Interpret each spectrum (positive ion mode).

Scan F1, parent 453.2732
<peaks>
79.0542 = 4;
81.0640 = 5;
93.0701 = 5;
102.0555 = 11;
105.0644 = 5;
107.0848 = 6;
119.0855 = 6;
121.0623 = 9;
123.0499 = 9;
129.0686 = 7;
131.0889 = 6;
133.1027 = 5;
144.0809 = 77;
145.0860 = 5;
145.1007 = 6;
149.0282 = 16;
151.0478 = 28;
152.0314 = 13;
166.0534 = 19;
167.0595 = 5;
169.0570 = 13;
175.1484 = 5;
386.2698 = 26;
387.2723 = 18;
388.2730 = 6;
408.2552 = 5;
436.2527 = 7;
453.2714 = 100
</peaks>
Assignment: Likely formula C25H38N2O4 ([M+Na]+, ion C25H38N2NaO4+). A better scan would help confirm this. (p = 0.71). Eluted at 419 s.

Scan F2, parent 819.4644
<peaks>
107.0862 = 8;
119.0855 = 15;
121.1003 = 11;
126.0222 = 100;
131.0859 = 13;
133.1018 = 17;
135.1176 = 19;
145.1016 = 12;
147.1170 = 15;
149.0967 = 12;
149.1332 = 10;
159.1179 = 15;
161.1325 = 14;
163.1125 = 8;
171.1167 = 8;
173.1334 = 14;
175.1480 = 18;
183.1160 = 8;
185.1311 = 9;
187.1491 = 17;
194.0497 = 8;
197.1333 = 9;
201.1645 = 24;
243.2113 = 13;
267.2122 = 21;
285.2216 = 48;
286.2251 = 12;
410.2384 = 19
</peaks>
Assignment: Low-mass fragments fit 147.1170 C11H15+, 135.1176 C10H15+, 133.1018 C10H13+. Eluted at 423 s.

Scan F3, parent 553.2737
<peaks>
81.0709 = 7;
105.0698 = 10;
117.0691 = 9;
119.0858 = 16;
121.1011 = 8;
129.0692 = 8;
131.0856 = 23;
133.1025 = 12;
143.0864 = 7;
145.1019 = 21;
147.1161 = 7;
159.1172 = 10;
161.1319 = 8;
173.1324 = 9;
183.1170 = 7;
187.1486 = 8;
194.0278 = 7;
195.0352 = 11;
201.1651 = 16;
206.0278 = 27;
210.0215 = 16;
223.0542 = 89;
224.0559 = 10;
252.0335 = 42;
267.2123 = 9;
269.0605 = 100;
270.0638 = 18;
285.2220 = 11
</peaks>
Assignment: Low-mass fragments fit 145.1019 C11H13+, 131.0856 C10H11+, 119.0858 C9H11+. Eluted at 443 s.

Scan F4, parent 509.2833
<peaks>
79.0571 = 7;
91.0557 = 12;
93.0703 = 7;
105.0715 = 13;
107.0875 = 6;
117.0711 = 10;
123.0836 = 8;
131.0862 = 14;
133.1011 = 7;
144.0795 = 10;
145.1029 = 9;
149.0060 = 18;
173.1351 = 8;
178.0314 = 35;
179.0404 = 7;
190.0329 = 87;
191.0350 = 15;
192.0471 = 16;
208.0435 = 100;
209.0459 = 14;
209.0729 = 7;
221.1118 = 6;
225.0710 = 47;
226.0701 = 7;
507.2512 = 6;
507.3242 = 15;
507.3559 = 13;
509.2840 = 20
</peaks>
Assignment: Low-mass fragments fit 133.1011 C10H13+, 131.0862 C10H11+, 93.0703 C7H9+. Eluted at 461 s.

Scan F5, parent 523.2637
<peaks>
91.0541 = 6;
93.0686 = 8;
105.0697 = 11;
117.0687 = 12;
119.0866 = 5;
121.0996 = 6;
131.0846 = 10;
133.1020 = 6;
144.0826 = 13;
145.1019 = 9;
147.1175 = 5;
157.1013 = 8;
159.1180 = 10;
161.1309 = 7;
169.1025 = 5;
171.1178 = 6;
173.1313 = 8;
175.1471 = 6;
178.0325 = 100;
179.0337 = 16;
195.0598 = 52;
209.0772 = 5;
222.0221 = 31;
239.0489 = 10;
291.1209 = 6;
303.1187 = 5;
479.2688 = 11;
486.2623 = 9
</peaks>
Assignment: Low-mass fragments fit 157.1013 C12H13+, 145.1019 C11H13+, 105.0697 C8H9+. Eluted at 464 s.

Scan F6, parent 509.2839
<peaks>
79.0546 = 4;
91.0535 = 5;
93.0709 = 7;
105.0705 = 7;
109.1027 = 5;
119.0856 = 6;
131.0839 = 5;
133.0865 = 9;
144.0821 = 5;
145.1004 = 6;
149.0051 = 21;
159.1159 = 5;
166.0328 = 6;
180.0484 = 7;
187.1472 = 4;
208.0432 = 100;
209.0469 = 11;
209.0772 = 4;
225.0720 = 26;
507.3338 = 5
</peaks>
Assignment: Low-mass fragments fit 133.0865 C6H13O3+, 119.0856 C9H11+, 105.0705 C8H9+. Eluted at 467 s.

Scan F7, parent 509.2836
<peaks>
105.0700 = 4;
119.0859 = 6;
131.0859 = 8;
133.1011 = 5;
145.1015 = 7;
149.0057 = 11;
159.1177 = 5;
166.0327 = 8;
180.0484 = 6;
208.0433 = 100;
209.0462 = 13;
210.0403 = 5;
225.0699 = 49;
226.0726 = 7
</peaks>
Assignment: Low-mass fragments fit 145.1015 C11H13+, 131.0859 C10H11+, 119.0859 C9H11+. Eluted at 470 s.

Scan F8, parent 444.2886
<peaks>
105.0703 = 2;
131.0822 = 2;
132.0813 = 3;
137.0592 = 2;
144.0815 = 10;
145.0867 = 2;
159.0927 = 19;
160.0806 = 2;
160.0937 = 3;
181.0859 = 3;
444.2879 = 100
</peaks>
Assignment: Low-mass fragments fit 159.0927 C10H11N2+, 144.0815 C10H10N+, 132.0813 C9H10N+. Eluted at 481 s.

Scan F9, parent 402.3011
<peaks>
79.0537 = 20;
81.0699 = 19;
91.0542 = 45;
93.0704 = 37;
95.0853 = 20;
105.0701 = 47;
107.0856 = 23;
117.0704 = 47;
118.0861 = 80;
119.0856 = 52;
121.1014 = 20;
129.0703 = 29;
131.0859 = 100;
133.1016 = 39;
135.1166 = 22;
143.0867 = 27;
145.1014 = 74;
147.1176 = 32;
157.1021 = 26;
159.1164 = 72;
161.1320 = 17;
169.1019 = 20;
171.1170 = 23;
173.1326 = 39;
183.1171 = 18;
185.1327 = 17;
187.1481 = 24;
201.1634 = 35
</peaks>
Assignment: Fragment formulas: 159.1164 C12H15+, 145.1014 C11H13+, 131.0859 C10H11+, 118.0861 C5H12NO2+. Likely formula C25H39NO3 ([M+H]+, ion C25H40NO3+). Likely class: Carboxylic acids and derivatives. (p = 0.80). Eluted at 482 s.

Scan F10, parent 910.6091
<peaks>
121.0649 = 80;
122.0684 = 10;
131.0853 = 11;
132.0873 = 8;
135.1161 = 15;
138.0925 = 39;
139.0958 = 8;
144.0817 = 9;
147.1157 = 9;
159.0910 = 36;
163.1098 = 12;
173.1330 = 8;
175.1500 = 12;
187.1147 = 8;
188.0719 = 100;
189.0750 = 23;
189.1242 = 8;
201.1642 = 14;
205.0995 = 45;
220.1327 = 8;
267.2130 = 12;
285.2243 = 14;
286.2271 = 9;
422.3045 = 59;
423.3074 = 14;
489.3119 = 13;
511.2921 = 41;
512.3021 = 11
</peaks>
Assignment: Low-mass fragments fit 144.0817 C10H10N+, 131.0853 C10H11+, 121.0649 C8H9O+. Eluted at 483 s.

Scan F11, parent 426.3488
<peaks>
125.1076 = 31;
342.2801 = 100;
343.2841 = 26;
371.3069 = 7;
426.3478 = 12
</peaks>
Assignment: Best ion formula, uncertain: C27H44N3O+. (p = 0.89). Eluted at 486 s.

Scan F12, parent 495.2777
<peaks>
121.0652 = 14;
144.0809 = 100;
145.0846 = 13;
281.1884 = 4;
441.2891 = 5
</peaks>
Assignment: Low-mass fragments fit 144.0809 C10H10N+, 121.0652 C8H9O+. Eluted at 486 s.

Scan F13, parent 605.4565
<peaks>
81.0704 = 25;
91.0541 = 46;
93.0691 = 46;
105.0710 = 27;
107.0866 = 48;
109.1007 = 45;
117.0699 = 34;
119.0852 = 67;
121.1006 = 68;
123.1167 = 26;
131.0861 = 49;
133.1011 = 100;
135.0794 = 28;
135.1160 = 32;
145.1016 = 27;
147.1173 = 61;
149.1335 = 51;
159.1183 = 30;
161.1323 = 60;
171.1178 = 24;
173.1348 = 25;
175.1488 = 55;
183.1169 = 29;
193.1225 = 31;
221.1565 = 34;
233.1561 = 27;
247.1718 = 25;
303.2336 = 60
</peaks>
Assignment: Best ion formula, uncertain: C40H61O4+. (p = 0.80). Eluted at 490 s.

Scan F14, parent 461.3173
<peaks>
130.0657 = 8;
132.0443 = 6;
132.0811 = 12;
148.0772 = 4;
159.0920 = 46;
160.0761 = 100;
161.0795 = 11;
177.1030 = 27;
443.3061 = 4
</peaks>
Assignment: Fragment formulas: 177.1030 C10H13N2O+, 160.0761 C10H10NO+, 159.0920 C10H11N2+, 132.0811 C9H10N+. A weak lead: FA 20:5 amide of serotonin, C30H40N2O2, [M+H]+. (p = 0.51). Eluted at 496 s.

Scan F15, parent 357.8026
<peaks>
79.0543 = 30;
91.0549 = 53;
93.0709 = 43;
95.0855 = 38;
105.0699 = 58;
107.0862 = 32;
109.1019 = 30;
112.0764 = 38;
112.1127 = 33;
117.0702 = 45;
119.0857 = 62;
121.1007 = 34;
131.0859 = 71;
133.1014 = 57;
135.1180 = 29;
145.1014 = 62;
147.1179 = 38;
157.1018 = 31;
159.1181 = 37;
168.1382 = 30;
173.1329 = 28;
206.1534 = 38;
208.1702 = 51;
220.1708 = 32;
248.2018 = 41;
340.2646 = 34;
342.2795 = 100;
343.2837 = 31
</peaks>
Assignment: Low-mass fragments fit 145.1014 C11H13+, 131.0859 C10H11+, 119.0857 C9H11+. Eluted at 497 s.

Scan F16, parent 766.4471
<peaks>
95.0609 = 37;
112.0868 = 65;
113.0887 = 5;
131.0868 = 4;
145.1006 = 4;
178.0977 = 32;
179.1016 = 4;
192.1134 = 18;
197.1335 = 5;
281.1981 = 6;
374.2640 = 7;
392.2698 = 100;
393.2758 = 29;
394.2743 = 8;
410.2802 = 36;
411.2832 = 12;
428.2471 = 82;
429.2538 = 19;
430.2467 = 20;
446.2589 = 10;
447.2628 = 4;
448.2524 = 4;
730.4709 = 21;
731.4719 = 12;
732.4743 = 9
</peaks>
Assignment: Neutral losses: HCl to 730.4709. Low-mass fragments fit 112.0868 C5H10N3+, 95.0609 C5H7N2+. Eluted at 502 s.

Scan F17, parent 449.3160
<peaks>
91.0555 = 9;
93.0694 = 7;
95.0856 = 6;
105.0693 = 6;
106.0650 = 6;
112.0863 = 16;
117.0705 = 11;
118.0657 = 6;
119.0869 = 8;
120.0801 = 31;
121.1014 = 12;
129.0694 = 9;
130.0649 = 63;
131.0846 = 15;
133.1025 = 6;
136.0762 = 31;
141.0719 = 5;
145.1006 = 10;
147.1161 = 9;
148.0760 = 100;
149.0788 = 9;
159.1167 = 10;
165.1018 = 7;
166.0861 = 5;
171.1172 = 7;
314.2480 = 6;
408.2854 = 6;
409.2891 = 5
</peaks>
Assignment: Assigned ions: 148.0760 C9H10NO+, 136.0762 C8H10NO+, 130.0649 C9H8N+, 121.1014 C9H13+, 120.0801 C8H10N+, 117.0705 C9H9+. Best ion formula, uncertain: C29H41N2O2+. (p = 0.71). Eluted at 504 s.
Candidates for C29H40N2O2 [M+H]+, with the chance of each: 0.17 CCC=CCC=CCC=CCC=CCC=CCCCC(=O)NCCC(=O)c1ccccc1N (in silico); 0.83 other

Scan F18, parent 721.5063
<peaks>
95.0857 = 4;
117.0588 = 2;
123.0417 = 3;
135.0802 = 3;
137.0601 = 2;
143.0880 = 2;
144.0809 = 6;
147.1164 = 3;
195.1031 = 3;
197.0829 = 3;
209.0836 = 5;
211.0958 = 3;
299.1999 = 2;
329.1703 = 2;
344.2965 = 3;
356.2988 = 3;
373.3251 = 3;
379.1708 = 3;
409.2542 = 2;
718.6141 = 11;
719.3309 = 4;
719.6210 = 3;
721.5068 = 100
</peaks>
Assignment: Low-mass fragments fit 147.1164 C11H15+, 144.0809 C10H10N+, 95.0857 C7H11+. Eluted at 505 s.

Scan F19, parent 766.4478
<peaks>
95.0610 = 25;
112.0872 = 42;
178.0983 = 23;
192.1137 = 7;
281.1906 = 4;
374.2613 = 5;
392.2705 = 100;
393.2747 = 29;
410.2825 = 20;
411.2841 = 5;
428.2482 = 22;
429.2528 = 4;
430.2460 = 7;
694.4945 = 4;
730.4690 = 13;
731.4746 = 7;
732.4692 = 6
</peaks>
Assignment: Neutral losses: HCl to 730.4690. Low-mass fragments fit 112.0872 C5H10N3+, 95.0610 C5H7N2+. Eluted at 509 s.

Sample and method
Mass spectrometer: maXis
Preparation in this study: Fatty acids chemically coupled to amines; crude mixtures analysed by LC-MS/MS on a Bruker maXis Q-ToF in positive mode, Kinetex polar C18 column, water/acetonitrile with 0.1% formic acid gradient.
Run type: standard
Method: LC-MS/MS positive mode, maXis Q-ToF
Material: synthetic N-acyl amide mixture from C20:5 fatty acid
Study: Synthetic mixtures of acyl amides
Tags: acyl amides, lipid
